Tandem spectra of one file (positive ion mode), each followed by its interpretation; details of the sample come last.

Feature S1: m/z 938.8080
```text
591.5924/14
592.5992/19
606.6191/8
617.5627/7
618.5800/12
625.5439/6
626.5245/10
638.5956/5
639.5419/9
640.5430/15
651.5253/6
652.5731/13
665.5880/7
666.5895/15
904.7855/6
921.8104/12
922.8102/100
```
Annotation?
Tentative composition C60H108NO6+. Some main peaks are unassigned, so the spectrum may be mixed. Retention 70.4 min.

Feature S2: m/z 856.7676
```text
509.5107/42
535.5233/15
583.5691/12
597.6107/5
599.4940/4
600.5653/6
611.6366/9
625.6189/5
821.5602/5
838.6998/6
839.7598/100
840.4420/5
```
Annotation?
Tentative composition C55H102NO5+. Some main peaks are unassigned, so the spectrum may be mixed. Retention 70.4 min.

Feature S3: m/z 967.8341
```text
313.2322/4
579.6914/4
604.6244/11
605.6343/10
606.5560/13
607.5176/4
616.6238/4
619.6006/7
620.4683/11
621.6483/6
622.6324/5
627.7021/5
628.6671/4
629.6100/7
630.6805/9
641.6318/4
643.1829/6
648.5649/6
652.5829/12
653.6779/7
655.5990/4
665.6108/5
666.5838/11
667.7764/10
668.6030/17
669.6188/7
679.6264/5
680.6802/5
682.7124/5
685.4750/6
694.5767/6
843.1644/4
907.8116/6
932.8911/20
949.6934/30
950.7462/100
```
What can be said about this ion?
Tentative composition C61H111N2O6+. This ion alone may not settle the call. Some main peaks are unassigned, so the spectrum may be mixed. Retention 70.4 min.

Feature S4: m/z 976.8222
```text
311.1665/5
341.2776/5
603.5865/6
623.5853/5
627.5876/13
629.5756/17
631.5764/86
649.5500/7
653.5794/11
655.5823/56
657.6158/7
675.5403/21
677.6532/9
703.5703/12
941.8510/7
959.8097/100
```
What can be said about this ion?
Tentative composition C63H110NO6+. Class: Glycerolipids. Confidence 0.87. Retention 70.5 min.
Peak formulas, by exact mass: m/z 627.5876 C39H79O5+ | m/z 631.5764 C45H75O+ | m/z 649.5500 C44H73O3+ | m/z 655.5823 C40H79O6+ | m/z 675.5403 C41H73NO6+• | m/z 677.6532 C48H85O+ | m/z 703.5703 C43H77NO6+•

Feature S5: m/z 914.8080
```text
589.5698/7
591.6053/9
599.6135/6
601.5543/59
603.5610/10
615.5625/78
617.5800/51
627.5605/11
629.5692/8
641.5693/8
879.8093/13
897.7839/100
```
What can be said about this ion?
Tentative composition C58H108NO6+. Retention 70.6 min.

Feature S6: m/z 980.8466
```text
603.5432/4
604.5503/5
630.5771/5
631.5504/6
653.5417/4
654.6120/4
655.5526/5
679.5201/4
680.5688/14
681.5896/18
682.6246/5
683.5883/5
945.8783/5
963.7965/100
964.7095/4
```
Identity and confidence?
Tentative composition C63H112NO6+. What was isolated is the M+2 isotope of that ion. Retention 70.6 min.

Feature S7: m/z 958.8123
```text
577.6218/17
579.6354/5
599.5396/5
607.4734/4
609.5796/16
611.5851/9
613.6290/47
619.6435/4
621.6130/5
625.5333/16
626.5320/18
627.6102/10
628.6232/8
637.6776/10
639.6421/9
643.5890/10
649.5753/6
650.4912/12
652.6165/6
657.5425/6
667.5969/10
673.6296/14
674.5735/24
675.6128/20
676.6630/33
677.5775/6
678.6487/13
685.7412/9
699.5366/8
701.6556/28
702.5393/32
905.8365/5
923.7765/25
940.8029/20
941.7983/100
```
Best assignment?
Losses from the precursor: H2O to 940.8029, H2O + NH3 to 923.7765. Retention 70.6 min.

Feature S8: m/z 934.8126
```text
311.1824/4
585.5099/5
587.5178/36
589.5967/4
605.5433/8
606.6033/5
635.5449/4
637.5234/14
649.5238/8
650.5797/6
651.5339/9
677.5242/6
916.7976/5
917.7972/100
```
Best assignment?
Tentative composition C61H108NO5+. A better scan would help confirm this. Retention 70.6 min.

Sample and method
Organism or sample type: Mus musculus
This injection: method: LC-MS/MS lipidomics, HSS T3 column, Velos Orbitrap, positive mode; strain: C57BL/6J; material: lung
Title: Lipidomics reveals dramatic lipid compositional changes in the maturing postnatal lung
